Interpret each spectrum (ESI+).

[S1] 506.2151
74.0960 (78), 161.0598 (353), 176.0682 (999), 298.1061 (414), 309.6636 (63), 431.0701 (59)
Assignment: Small ions: 74.0960 C4H12N+. Candidate ion formulas, none certain: C27H33NNaO7+, score 0.46. RT 591 s.

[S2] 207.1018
57.9346 (66), 74.9374 (48), 84.9454 (56), 91.0538 (128, C7H7+), 97.9532 (50), 98.9611 (132), 102.9560 (44), 105.0696 (59, C8H9+), 107.0494 (48, C7H7O+), 115.0537 (73, C9H7+ (C3H8O3 lost)), 115.9639 (999), 116.9717 (380), 117.0700 (46, C9H9+ (C3H6O3 lost)), 121.0645 (124, C8H9O+ (C4H6O2 lost)), 129.0333 (47, C9H5O+ (C3H10O2 lost)), 132.0571 (43), 133.0647 (342, C9H9O+ (C3H6O2 lost)), 133.9745 (116), 145.0649 (50, C10H9O+ (C2H6O2 lost)), 146.0730 (51), 147.0805 (71, C10H11O+ (C2H4O2 lost)), 149.0596 (82, C9H9O2+ (C3H6O lost)), 151.0753 (125, C9H11O2+ (C3H4O lost)), 161.0597 (864, C10H9O2+ (C2H6O lost)), 163.0754 (105, C10H11O2+ (C2H4O lost)), 175.0757 (69, C11H11O2+ (CH4O lost)), 176.0833 (560, C11H12O2+•), 177.0542 (64, C10H9O3+ (C2H6 lost))
Assignment: Ion formula C12H15O3+; adduct and structure open. A better scan would help confirm this. RT 595 s.

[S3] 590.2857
81.0331 (412, C5H5O+), 150.0548 (145, C8H8NO2+), 161.0594 (144, C10H9O2+), 178.0498 (999, C9H8NO3+), 191.0702 (278, C11H11O3+), 292.1094 (33), 323.1285 (167), 351.1230 (105, C21H19O5+)
Assignment: Tentative composition C33H40N3O7+. RT 598 s.

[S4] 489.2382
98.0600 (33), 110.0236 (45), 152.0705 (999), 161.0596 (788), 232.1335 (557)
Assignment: Candidate ion formulas, none certain: C29H33N2O5+, score 0.73. The first would be C29H32N2O5 as [M+H]+. If C29H33N2O5+: main product ions: 232.1335 C14H18NO2+, 161.0596 C10H9O2+, 152.0705 C8H10NO2+, 110.0236 C5H4NO2+. RT 599 s.

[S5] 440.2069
84.0444 (108, C4H6NO+), 89.0594 (125), 94.0649 (188, C6H8N+), 95.0489 (127, C6H7O+), 98.0598 (300, C5H8NO+), 105.0696 (352, C8H9+), 112.0754 (106, C6H10NO+), 122.0597 (197, C7H8NO+), 123.0439 (405, C7H7O2+), 140.0704 (372, C7H10NO2+), 159.0799 (129, C11H11O+), 195.1015 (329, C11H15O3+), 202.0989 (273, C13H14O2+•), 203.1063 (107, C13H15O2+), 204.1144 (420, C13H16O2+•), 217.0865 (125, C13H13O3+), 218.0942 (552, C13H14O3+•), 231.1017 (113, C14H15O3+), 233.1172 (215, C14H17O3+), 235.1333 (999, C14H19O3+), 241.1102 (365, C15H15NO2+•), 242.0939 (311, C15H14O3+•), 247.1206 (170, C14H17NO3+•), 260.1039 (110, C15H16O4+•), 263.1284 (384), 272.1283 (485, C16H18NO3+), 273.1114 (107, C16H17O4+), 290.1397 (573)
Assignment: Tentative composition C25H30NO6+. RT 599 s.

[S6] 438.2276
68.0492 (67, C4H6N+), 69.0332 (115, C4H5O+), 70.0648 (90, C4H8N+), 89.0596 (43), 96.0441 (217, C5H6NO+), 121.0646 (39), 131.0495 (38), 138.0914 (999, C8H12NO+), 152.1071 (79, C9H14NO+), 159.0803 (107, C11H11O+), 161.0598 (490, C10H9O2+), 173.0964 (70, C12H13O+), 181.0862 (34), 195.1015 (32), 209.1171 (39), 230.1181 (56, C14H16NO2+), 270.1508 (39)
Assignment: Tentative composition C26H32NO5+. RT 607 s.

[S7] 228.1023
55.0540 (44, C4H7+), 55.9342 (439), 67.0541 (59, C5H7+), 72.9368 (82), 73.9446 (83), 79.0539 (55, C6H7+), 81.0696 (63, C6H9+), 90.9475 (143), 92.0492 (38), 95.0852 (86), 96.0441 (64, C5H6NO+), 103.0539 (49, C8H7+), 105.0696 (50, C8H9+), 105.9344 (51), 109.1009 (31), 113.9636 (82), 114.9712 (42), 118.0411 (60), 118.9424 (38), 118.9673 (54), 119.9748 (68), 128.9508 (64), 133.0647 (999, C9H9O+ (C5H5NO lost)), 135.9454 (38), 161.0597 (927, C10H9O2+ (C4H5N lost))
Assignment: Tentative composition C14H14NO2+. This ion alone may not settle the call. RT 608 s.

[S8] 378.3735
67.0540 (30), 69.0696 (296, C5H9+), 72.0805 (33), 81.0700 (30), 84.0805 (86, C5H10N+), 86.0961 (999, C5H12N+), 97.1008 (37), 112.0755 (905, C6H10NO+), 140.1065 (40), 154.1224 (133, C9H16NO+), 168.1385 (80, C10H18NO+), 182.1538 (68, C11H20NO+), 329.7307 (30), 378.3735 (487, C25H48NO+ precursor)
Assignment: Ion C25H48NO+, likely [M+H]+ of C25H47NO; structure open. RT 609 s.

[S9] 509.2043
72.0804 (47, C4H10N+), 150.0545 (475, C8H8NO2+), 252.0989 (132, C14H15NNaO2+), 264.0990 (54, C15H15NNaO2+), 269.0895 (400, C13H14N2NaO3+), 280.0945 (999, C15H15NNaO3+), 280.1303 (34), 412.1530 (47, C26H22NO4+ (C3H8NNaO lost)), 509.2037 (48, C29H30N2NaO5+ precursor)
Assignment: Tentative composition C29H30N2NaO5+. This ion alone may not settle the call. RT 612 s.

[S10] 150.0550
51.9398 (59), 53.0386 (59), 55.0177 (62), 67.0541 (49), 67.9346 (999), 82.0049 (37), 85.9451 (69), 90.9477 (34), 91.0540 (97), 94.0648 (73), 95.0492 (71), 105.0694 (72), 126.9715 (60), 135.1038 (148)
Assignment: Ion formula C8H8NO2+; adduct and structure open. Some main peaks are unassigned, so the spectrum may be mixed. RT 613 s.

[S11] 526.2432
98.0598 (95), 151.0752 (48, C9H11O2+), 181.0857 (999, C10H13O3+), 219.1016 (122, C13H15O3+), 233.1172 (104, C14H17O3+), 261.1119 (138, C15H17O4+)
Assignment: Tentative composition C29H36NO8+. RT 617 s.

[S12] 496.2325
98.0600 (96, C5H8NO+), 151.0753 (795, C9H11O2+), 181.0859 (999, C10H13O3+), 189.0912 (140, C12H13O2+), 203.1067 (104, C13H15O2+), 231.1019 (297, C14H15O3+), 233.1176 (46, C14H17O3+), 261.1123 (36), 317.1384 (46, C18H21O5+), 357.1695 (62, C21H25O5+)
Assignment: Tentative composition C28H34NO7+. RT 619 s.

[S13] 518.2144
150.0551 (67, C8H8NO2+), 161.0599 (107, C10H9O2+), 162.0631 (47), 188.0684 (539, C9H11NNaO2+), 231.0995 (37), 310.1052 (999, C16H17NNaO4+), 421.1627 (46), 518.2136 (79, C28H33NNaO7+ precursor)
Assignment: Tentative composition C28H33NNaO7+. This ion alone may not settle the call. RT 619 s.

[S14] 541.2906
98.0599 (999, C5H8NO+), 124.0755 (245, C7H10NO+), 151.0752 (718, C9H11O2+), 166.0862 (649, C9H12NO2+), 181.0858 (953, C10H13O3+), 189.0909 (119, C12H13O2+), 203.1065 (113, C13H15O2+), 231.1016 (424, C14H15O3+), 233.1171 (61, C14H17O3+), 261.1120 (69, C15H17O4+), 317.1378 (69, C18H21O5+), 357.1690 (110, C21H25O5+), 399.1793 (45, C23H27O6+)
Assignment: Tentative composition C30H41N2O7+. RT 619 s.

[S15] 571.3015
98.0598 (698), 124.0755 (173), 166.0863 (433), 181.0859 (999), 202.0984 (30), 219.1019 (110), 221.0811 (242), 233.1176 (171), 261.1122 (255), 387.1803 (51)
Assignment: Small ions: 166.0863 C9H12NO2+, 124.0755 C7H10NO+, 98.0598 C5H8NO+. Candidate ion formulas, none certain: C31H43N2O8+, score 0.49. RT 619 s.

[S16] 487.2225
68.0494 (38), 96.0443 (91, C5H6NO+), 122.0601 (42, C7H8NO+), 161.0597 (721, C10H9O2+), 191.0703 (370, C11H11O3+), 230.1179 (999, C14H16NO2+), 260.1283 (81, C15H18NO3+)
Assignment: Tentative composition C29H31N2O5+. A better scan would help confirm this. RT 620 s.

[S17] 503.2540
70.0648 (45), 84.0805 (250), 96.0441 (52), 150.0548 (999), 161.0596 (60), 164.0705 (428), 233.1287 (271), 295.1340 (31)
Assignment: Candidate ion formulas, none certain: C30H35N2O5+, score 0.70. The first would be C30H34N2O5 as [M+H]+. If C30H35N2O5+: main product ions: 233.1287 C13H17N2O2+, 164.0705 C9H10NO2+, 161.0596 C10H9O2+, 150.0548 C8H8NO2+, 96.0441 C5H6NO+, 84.0805 C5H10N+, 70.0648 C4H8N+. RT 628 s.

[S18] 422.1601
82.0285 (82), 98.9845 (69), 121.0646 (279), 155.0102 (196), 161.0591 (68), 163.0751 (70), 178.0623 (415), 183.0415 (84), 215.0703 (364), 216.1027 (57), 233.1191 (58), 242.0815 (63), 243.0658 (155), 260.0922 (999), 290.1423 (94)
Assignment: Small ions: 121.0646 C8H9O+, 82.0285 C4H4NO+. Candidate ion formulas, none certain: C19H29NNaO6S+, score 0.12. RT 628 s.

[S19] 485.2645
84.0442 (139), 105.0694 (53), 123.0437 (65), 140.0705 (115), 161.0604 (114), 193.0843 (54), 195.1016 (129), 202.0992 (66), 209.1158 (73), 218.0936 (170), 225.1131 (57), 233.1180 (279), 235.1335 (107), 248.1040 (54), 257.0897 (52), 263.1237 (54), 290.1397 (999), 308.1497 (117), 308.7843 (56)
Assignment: Tentative composition C27H37N2O6+. RT 631 s.

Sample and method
Organism or sample type: Piper
Acquired on: Orbitrap ID-X
Preparation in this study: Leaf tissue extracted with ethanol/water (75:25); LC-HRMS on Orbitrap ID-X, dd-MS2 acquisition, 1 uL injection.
Sample: extract: ethanol/water 75:25; material: leaf; method: LC-HRMS Orbitrap ID-X, dd-MS2, 1 uL injection
Project: Piper Plants LC-HRMS Screening
